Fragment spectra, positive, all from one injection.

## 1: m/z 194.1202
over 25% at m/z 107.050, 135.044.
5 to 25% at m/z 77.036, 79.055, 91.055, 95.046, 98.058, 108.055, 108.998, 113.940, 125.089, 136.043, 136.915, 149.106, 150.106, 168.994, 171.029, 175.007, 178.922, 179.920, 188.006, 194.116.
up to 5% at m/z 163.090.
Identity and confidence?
Small ions: 91.055 C7H7+. No formula scored well. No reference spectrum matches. Eluted at 286 s.

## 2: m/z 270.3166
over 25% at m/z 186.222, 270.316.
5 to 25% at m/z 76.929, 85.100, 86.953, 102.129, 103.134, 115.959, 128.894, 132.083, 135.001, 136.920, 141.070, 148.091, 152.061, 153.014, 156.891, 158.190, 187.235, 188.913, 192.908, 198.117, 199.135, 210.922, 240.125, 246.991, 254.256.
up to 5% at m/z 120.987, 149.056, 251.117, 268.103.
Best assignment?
Fragment formulas: 186.222 C12H28N+, 158.190 C10H24N+. Tentative composition C18H40N+. Likely class: Organonitrogen compounds. Eluted at 310 s.
Chance of each structure for C18H39N [M+H]+: N,N-dimethylhexadecan-1-amine, CCCCCCCCCCCCCCCCN(C)C 0.10 | something else 0.90

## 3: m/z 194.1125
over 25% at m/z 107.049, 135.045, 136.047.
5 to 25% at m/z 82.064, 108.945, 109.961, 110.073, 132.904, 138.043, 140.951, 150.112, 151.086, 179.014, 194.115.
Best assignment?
Small ions: 150.112 C6H16NO3+. No formula scored well. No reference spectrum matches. Eluted at 314 s.

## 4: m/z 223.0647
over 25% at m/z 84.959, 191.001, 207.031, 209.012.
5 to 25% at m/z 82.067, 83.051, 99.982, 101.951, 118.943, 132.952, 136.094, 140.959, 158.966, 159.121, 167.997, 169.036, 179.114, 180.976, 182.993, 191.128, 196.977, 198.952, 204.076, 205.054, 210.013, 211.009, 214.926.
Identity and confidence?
Tentative composition C9H19S3+. This scan alone may not settle the call. Much of the strong signal is not assigned to this ion. Eluted at 269 s.

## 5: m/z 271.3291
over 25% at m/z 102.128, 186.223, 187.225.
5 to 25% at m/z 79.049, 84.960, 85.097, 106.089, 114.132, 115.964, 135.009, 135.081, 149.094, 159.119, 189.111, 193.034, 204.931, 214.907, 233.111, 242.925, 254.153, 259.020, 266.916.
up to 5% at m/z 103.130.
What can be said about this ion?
No formula scored well. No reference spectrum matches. Eluted at 327 s.

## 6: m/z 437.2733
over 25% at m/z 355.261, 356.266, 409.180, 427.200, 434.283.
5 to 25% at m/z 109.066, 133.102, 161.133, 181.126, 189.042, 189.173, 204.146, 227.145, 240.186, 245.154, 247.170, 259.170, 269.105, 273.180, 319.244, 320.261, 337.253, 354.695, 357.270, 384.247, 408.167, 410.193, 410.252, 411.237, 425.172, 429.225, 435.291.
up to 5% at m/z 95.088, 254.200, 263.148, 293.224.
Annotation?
Tentative composition C25H41O4S+. This scan alone may not settle the call. Much of the strong signal is not assigned to this ion. Eluted at 292 s.

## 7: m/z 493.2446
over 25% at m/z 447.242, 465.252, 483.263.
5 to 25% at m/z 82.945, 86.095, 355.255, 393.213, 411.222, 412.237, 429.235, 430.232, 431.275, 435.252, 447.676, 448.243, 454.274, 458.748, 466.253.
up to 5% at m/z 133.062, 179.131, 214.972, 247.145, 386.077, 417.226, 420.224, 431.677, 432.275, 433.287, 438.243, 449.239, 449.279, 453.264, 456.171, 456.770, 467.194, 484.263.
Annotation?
Tentative composition C27H33N4O5+. This scan alone may not settle the call. Eluted at 296 s.

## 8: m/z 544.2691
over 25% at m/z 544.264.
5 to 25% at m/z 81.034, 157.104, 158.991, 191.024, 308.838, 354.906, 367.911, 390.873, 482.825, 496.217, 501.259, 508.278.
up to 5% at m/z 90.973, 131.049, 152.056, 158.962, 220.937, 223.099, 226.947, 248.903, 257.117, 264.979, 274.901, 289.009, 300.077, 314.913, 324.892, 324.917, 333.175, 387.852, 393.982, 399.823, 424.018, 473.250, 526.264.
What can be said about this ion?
Tentative composition C31H39NNaO6+. This scan alone may not settle the call. Eluted at 284 s.

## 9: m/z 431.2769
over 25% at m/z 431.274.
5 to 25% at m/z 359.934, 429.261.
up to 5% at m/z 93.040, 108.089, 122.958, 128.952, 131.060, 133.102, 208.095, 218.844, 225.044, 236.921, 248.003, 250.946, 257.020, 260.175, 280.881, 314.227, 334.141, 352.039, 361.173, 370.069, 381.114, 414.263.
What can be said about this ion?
Composition C24H40NaO5+; not identified further. This scan alone may not settle the call. Eluted at 287 s.

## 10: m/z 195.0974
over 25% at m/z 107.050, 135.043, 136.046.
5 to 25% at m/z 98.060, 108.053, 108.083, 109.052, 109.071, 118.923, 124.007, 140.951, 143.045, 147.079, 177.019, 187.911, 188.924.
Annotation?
No formula scored well. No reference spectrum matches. Eluted at 322 s.

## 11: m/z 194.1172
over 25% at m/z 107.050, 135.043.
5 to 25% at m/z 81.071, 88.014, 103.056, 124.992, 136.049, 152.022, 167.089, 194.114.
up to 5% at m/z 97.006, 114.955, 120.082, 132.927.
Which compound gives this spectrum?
Precursor loses C3H9N to 135.043. Tentative composition C11H16NO2+. This scan alone may not settle the call. Eluted at 303 s.

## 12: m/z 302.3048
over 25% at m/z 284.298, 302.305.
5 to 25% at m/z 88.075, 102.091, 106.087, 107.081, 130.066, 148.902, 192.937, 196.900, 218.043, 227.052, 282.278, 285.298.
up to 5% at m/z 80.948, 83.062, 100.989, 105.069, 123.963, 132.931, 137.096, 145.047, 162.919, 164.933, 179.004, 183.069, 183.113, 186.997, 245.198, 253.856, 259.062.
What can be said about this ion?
Fragments: 102.091 C5H12NO+, 88.075 C4H10NO+. Tentative composition C18H40NO2+. Eluted at 303 s.

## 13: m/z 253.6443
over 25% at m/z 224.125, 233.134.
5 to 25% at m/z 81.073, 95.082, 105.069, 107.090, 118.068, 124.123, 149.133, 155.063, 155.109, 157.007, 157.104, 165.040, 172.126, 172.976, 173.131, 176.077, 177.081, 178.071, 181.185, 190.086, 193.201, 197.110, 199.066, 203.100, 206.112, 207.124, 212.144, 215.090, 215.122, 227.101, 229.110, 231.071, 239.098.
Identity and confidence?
No formula scored well. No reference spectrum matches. Eluted at 294 s.

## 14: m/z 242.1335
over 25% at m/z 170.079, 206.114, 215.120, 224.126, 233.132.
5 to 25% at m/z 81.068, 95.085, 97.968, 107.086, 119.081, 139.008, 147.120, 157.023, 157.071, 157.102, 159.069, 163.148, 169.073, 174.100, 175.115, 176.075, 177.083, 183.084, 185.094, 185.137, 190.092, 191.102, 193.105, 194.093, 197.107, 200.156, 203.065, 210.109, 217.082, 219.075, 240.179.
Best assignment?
Small ions: 163.148 C12H19+, 119.081 C4H11N2O2+, 107.086 C8H11+. No formula scored well. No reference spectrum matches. Eluted at 295 s.

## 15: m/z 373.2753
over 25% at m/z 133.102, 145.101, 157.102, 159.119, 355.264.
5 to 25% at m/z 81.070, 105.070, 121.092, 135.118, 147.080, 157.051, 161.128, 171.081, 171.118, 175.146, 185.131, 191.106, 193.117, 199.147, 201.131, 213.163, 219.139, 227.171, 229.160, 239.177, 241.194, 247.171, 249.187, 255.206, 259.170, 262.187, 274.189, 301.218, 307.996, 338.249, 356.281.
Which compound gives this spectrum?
Precursor loses H2O to 355.264. Fragment formulas: 355.264 C24H35O2+, 213.163 C16H21+, 145.101 C11H13+, 133.102 C10H13+. Composition C24H37O3+; not identified further. Eluted at 336 s.

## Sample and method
Instrument: maXis
Strain: Parabacteroides sp. 31_2
Time: 72 h anaerobic incubation
Run type: medium control
Method: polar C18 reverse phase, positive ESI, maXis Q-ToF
Extract: methanol
Medium: fecal culture medium with bile salts
Title: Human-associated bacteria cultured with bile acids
